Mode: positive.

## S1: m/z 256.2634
256.263;1.00 (precursor)
116.108;0.07 (C6H14NO+ loss of C10H20)
102.093;0.12
88.075;0.08 (C4H10NO+ loss of C12H24)
74.059;0.03 (C3H8NO+ loss of C13H26)
C16H34NO+; most likely C16H33NO as [M+H]+. No structure assigned. Retention 8.3 min.
Structure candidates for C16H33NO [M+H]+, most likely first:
- 0.34 Palmitamide, CCCCCCCCCCCCCCCC(N)=O
- 0.04 N-tetradecylacetamide, CCCCCCCCCCCCCCNC(C)=O
- 0.62 not listed

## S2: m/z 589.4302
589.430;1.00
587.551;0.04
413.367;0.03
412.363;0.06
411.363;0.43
Best ion formula, uncertain: C30H62NaO9+. Another ion of the same compound would help confirm this. Retention 8.5 min.

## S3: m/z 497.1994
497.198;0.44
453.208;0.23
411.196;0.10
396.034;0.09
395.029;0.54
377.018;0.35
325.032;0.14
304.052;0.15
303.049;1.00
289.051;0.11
Best ion formula, uncertain: C22H34NaO11+. A better scan would help confirm this. Much of the strong signal is not assigned to this ion. Retention 3.8 min.

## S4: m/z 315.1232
150.064;0.10
149.060;1.00 (C9H9O2+ loss of C9H10O3)
105.034;0.36 (C7H5O+)
Likely Diethylene glycol dibenzoate, O=C(OCCOCCOC(=O)c1ccccc1)c1ccccc1 or a close isomer (C18H18O5, [M+H]+). Retention 5.7 min.
Structure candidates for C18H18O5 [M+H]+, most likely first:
- 0.42 Diethylene glycol dibenzoate, O=C(OCCOCCOC(=O)c1ccccc1)c1ccccc1
- 0.58 not listed

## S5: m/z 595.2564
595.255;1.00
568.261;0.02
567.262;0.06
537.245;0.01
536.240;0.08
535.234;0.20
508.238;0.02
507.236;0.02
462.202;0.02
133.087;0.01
Mass differences fit CO to 567.262, C2H4O2 to 535.234. Low-mass fragments fit 133.087 C6H13O3+. No confident formula. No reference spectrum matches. Retention 8.1 min.

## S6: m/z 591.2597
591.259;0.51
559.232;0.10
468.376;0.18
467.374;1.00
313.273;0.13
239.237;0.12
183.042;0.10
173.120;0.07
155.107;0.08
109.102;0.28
Mass differences fit CH4O to 559.232. Low-mass fragments fit 155.107 C9H15O2+, 109.102 C8H13+. No confident formula. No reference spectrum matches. Retention 9.3 min.

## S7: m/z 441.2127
205.157;0.08
193.158;0.16 (C13H21O+)
177.164;0.13 (C13H21+)
176.153;0.11
175.148;1.00 (C13H19+)
135.117;0.08 (C10H15+)
133.103;0.11
127.040;0.13
121.104;0.08
119.087;0.12
Best ion formula, uncertain: C22H33O9+. Another ion of the same compound would help confirm this. Retention 4.2 min.

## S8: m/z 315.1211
150.062;0.12
149.059;1.00 (C9H9O2+ loss of C9H10O3)
106.037;0.04
105.034;0.36 (C7H5O+)
Likely Diethylene glycol dibenzoate, O=C(OCCOCCOC(=O)c1ccccc1)c1ccccc1 or a close isomer (C18H18O5, [M+H]+). Retention 4.5 min.
Structure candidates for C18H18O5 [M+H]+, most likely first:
- 0.42 Diethylene glycol dibenzoate, O=C(OCCOCCOC(=O)c1ccccc1)c1ccccc1
- 0.58 not listed

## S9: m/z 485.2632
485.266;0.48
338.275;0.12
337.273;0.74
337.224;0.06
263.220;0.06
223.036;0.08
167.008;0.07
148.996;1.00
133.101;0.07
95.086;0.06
The ion is C23H43NaO7P+. Another ion of the same compound would help confirm this. Retention 7.5 min.

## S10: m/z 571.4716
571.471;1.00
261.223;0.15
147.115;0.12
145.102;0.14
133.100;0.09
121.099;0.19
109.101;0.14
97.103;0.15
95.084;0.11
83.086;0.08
Low-mass fragments fit 145.102 C11H13+, 109.101 C8H13+, 83.086 C6H11+. No confident formula. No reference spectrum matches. Retention 9.1 min.

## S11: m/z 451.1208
451.121;1.00 (precursor)
436.097;0.14 (C18H21NaO11+•)
408.129;0.12
407.132;0.88 (C18H24NaO9+ loss of CO2)
399.095;0.12
365.123;0.28 (C18H21O8+ loss of CH3NaO3)
287.051;0.25 (C13H12NaO6+ loss of C6H12O5)
271.042;0.20 (C9H12NaO8+ loss of C10H12O3)
237.027;0.10
181.087;0.14
C19H24NaO11+; most likely C19H24O11 as [M+Na]+. No structure assigned. Likely class: Organooxygen compounds. Retention 3.9 min.

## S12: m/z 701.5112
601.513;0.07
577.518;0.18 (C37H69O4+ loss of C2H5O4P)
576.505;0.42
575.503;1.00 (C37H67O4+ loss of C2H7O4P)
574.489;0.13
573.485;0.37 (C37H65O4+ loss of C2H9O4P)
313.276;0.13
239.236;0.09
183.042;0.11 (C5H12O5P+)
95.086;0.08 (C7H11+)
[M+H]+ of C39H73O8P; a weak lead is 1-palmitoyl-2-linoleoyl-glycero-3-phosphoethanol, CCCCCC=CCC=CCCCCCCCC(=O)OC(COC(=O)CCCCCCCCCCCCCCC)COP(=O)(O)OCC or something close to it. Likely class: Glycerophospholipids. Retention 8.8 min.
Structure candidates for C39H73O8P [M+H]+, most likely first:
- 0.55 1-palmitoyl-2-linoleoyl-glycero-3-phosphoethanol, CCCCCC=CCC=CCCCCCCCC(=O)OC(COC(=O)CCCCCCCCCCCCCCC)COP(=O)(O)OCC
- 0.13 CCCCCC=CCC=CCCCCCCCC(=O)OCC(COP(=O)(O)OCC)OC(=O)CCCCCCCCCCCCCCC
- 0.03 CCCCCC=CCC=CCCCCCCCC(=O)OC(COC(=O)C(C)CCCCCCCCCCCCC)COP(=O)(O)OCC
- 0.29 not listed

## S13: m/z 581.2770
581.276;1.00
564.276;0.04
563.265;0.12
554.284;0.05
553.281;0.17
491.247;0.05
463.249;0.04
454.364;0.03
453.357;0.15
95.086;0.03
Mass differences fit H2O to 563.265, CO to 553.281. Low-mass fragments fit 95.086 C7H11+. No confident formula. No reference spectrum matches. Retention 9.0 min.

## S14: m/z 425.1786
425.178;1.00 (precursor)
382.190;0.09
381.189;0.50 (C18H30NaO7+ loss of CO2)
374.156;0.05
373.154;0.18
355.142;0.13
339.176;0.09 (C16H28NaO6+ loss of C3H2O3)
271.043;0.06 (C9H12NaO8+ loss of C10H18O)
237.026;0.08
219.014;0.05 (C7H7O8+)
C19H30NaO9+; most likely C19H30O9 as [M+Na]+. No structure assigned. A better scan would help confirm this. Retention 5.0 min.
Structure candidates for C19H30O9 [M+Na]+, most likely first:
- 0.44 C=CC(C)(CCC=C(C)C)OC1OC(COC(=O)CC(=O)O)C(O)C(O)C1O
- 0.16 CC(C)=CCCC(C)=CCOC1OC(COC(=O)CC(=O)O)C(O)C(O)C1O
- 0.40 not listed

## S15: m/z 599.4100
599.410;1.00 (precursor)
508.355;0.19 (C33H48O4+•)
507.345;0.52 (C33H47O4+ loss of C7H8)
233.153;0.26 (C15H21O2+)
223.150;0.13
221.155;0.35 (C14H21O2+)
207.138;0.14 (C13H19O2+)
165.090;0.29 (C10H13O2+)
145.101;0.13 (C11H13+)
143.086;0.14 (C11H11+)
Best ion formula, uncertain: C40H55O4+. Retention 6.8 min.

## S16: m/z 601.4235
520.353;0.12 (C34H48O4+•)
440.293;0.19 (C28H40O4+•)
352.240;0.17 (C24H32O2+•)
340.239;0.30 (C23H32O2+•)
247.170;0.13 (C16H23O2+)
222.157;0.15
221.153;1.00 (C14H21O2+)
203.144;0.21 (C14H19O+)
181.122;0.15 (C11H17O2+)
165.091;0.47 (C10H13O2+)
Best ion formula, uncertain: C40H57O4+. Retention 9.3 min.

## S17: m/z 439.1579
439.158;1.00 (precursor)
397.180;0.19
396.170;0.24
395.168;0.91 (C18H28NaO8+ loss of CO2)
387.132;0.06
354.158;0.08
353.156;0.20 (C16H26NaO7+ loss of C3H2O3)
289.051;0.05
219.098;0.08 (C11H16NaO3+)
191.106;0.08 (C12H15O2+)
C19H28NaO10+; most likely C19H28O10 as [M+Na]+. No structure assigned. Retention 4.1 min.

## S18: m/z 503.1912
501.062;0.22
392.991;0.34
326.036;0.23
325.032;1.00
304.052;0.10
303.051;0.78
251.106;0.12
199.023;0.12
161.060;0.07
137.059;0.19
The ion is C26H31O10+. A better scan would help confirm this. Much of the strong signal is not assigned to this ion. Retention 3.8 min.

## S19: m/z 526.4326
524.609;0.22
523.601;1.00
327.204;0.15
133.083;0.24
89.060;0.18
The ion is C27H60NO8+. A better scan would help confirm this. Much of the strong signal is not assigned to this ion. Retention 8.2 min.

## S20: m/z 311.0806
311.081;0.19 (precursor)
245.103;0.10 (C12H13N4O2+ loss of H2O2S)
218.022;0.07 (C6H8N3O4S+ loss of C6H7N)
173.058;0.07
156.077;1.00 (C6H10N3O2+ loss of C6H5NO2S)
156.011;0.37 (C6H6NO2S+ loss of C6H9N3O2)
155.068;0.07
154.061;0.09 (C6H8N3O2+ loss of C6H7NO2S)
108.045;0.35 (C6H6NO+)
92.050;0.18 (C6H6N+)
Likely Sulfadimethoxine, COc1cc(NS(=O)(=O)c2ccc(N)cc2)nc(OC)n1 (C12H14N4O4S, [M+H]+). Likely class: Benzene and substituted derivatives. Retention 4.4 min.
Structure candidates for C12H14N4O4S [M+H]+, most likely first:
- 0.79 Sulfadimethoxine, COc1cc(NS(=O)(=O)c2ccc(N)cc2)nc(OC)n1
- 0.09 sulphamoprine, COc1cc(OC)nc(NS(=O)(=O)c2ccc(N)cc2)n1
- 0.05 Sulfadoxine, COc1ncnc(NS(=O)(=O)c2ccc(N)cc2)c1OC
- 0.07 not listed

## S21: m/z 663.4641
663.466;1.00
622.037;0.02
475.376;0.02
Best ion formula, uncertain: C33H68NaO11+. Another ion of the same compound would help confirm this. Retention 8.1 min.

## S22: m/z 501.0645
501.066;0.07 (precursor)
498.206;0.09
396.030;0.08
395.028;0.44
378.019;0.07
377.019;0.38
326.036;0.07
325.032;0.32 (C15H10NaO7+ loss of C6H8O6)
304.052;0.21
303.050;1.00 (C15H11O7+ loss of C6H7NaO6)
[M+Na]+ of C21H18O13; a weak lead is Quercetin-3-O-glucuronide, O=C(O)C1OC(Oc2c(-c3ccc(O)c(O)c3)oc3cc(O)cc(O)c3c2=O)C(O)C(O)C1O or something close to it. Likely class: Flavonoids. Retention 3.8 min.
Structure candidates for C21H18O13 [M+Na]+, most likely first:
- 0.29 Quercetin-3-O-glucuronide, O=C(O)C1OC(Oc2c(-c3ccc(O)c(O)c3)oc3cc(O)cc(O)c3c2=O)C(O)C(O)C1O
- 0.07 Hypolaetin 8-glucuronide, O=C(O)C1OC(Oc2c(O)cc(O)c3c(=O)cc(-c4ccc(O)c(O)c4)oc23)C(O)C(O)C1O
- 0.05 O=C(O)C1OC(Oc2cc3oc(-c4ccc(O)c(O)c4)cc(=O)c3c(O)c2O)C(O)C(O)C1O
- 0.59 not listed

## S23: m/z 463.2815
338.277;0.21
337.274;1.00 (C21H37O3+ loss of C2H7O4P)
263.236;0.06 (C18H31O+)
201.051;0.07
183.043;0.09 (C5H12O5P+)
155.011;0.11 (C3H8O5P+)
127.016;0.10 (C2H8O4P+)
109.101;0.07 (C8H13+)
98.985;0.06 (H4O4P+)
95.086;0.10 (C7H11+)
[M+H]+ of C23H43O7P; a weak lead is CCCCCC=CCC=CCCCCCCCC(=O)OCC(O)COP(=O)(O)OCC or something close to it. Likely class: Glycerophospholipids. Retention 7.5 min.
Structure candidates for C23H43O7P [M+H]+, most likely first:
- 0.41 CCCCCC=CCC=CCCCCCCCC(=O)OCC(O)COP(=O)(O)OCC
- 0.05 CCCCCC=CCC=CCCCCCCCC(=O)OC(CO)COP(=O)(O)OCC (in silico)
- 0.54 not listed

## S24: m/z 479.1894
479.189;1.00 (precursor)
436.201;0.22
435.200;0.75 (C21H32NaO8+ loss of CO2)
417.191;0.07
409.157;0.08
393.188;0.36 (C19H30NaO7+ loss of C3H2O3)
303.049;0.30
289.052;0.15 (C9H14NaO9+ loss of C13H18O)
231.132;0.08
191.145;0.07
C22H32NaO10+; most likely C22H32O10 as [M+Na]+. No structure assigned. Another ion of the same compound would help confirm this. Retention 4.3 min.

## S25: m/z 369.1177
195.065;0.02
179.061;0.02
178.058;0.11
177.054;1.00 (C10H9O3+ loss of C7H12O6)
149.060;0.08 (C9H9O2+)
146.031;0.05
145.028;0.47 (C9H5O2+)
134.035;0.01
133.102;0.02
117.034;0.07 (C8H5O+)
[M+H]+ of C17H20O9; best candidate, uncertain: 3-O-Feruloylquinic acid, COc1cc(C=CC(=O)OC2CC(O)(C(=O)O)CC(O)C2O)ccc1O. Likely class: Organooxygen compounds. Retention 3.4 min.
Structure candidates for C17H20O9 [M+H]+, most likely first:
- 0.68 3-O-Feruloylquinic acid, COc1cc(C=CC(=O)OC2CC(O)(C(=O)O)CC(O)C2O)ccc1O
- 0.08 COc1ccc(C=CC(=O)OC2CC(O)(C(=O)O)CC(O)C2O)cc1O
- 0.04 4-Feruloylquinic acid, COc1cc(C=CC(=O)OC2C(O)CC(O)(C(=O)O)CC2O)ccc1O
- 0.20 not listed

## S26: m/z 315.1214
161.027;0.05
150.062;0.12
149.059;1.00 (C9H9O2+ loss of C9H10O3)
105.034;0.33 (C7H5O+)
Likely Diethylene glycol dibenzoate, O=C(OCCOCCOC(=O)c1ccccc1)c1ccccc1 or a close isomer (C18H18O5, [M+H]+). Retention 6.3 min.
Structure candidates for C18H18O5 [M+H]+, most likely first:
- 0.42 Diethylene glycol dibenzoate, O=C(OCCOCCOC(=O)c1ccccc1)c1ccccc1
- 0.58 not listed

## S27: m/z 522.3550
185.077;0.12
184.073;1.00 (C5H15NO4P+)
The ion is C26H53NO7P+. Likely class: Glycerophospholipids. Retention 7.1 min.

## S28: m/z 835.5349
578.518;0.06
577.515;0.33
576.506;0.54
575.503;1.00 (C37H67O4+)
574.494;0.03
573.485;0.04 (C37H65O4+)
313.271;0.06
264.242;0.03
263.239;0.05
239.237;0.06 (C16H31O+)
Tentatively the lipid PI 34:2 (C43H79O13P, [M+H]+). Retention 8.7 min.

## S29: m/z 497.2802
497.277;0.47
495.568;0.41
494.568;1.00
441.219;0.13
The ion is C28H43NaO4P+. Another ion of the same compound would help confirm this. Much of the strong signal is not assigned to this ion. Retention 8.4 min.

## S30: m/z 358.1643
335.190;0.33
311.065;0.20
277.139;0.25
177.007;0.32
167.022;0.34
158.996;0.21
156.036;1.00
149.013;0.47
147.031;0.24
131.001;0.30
No confident formula. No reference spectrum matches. Retention 6.3 min.

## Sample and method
Source given for the study: food metagenome
Instrument: maXis
Preparation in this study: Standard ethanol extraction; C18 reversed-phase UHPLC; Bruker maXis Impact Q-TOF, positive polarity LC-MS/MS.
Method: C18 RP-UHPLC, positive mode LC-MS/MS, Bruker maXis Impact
Material: green fennel
Extract: ethanol
Project: GFOP - Food - Plate2 fruit vegetable
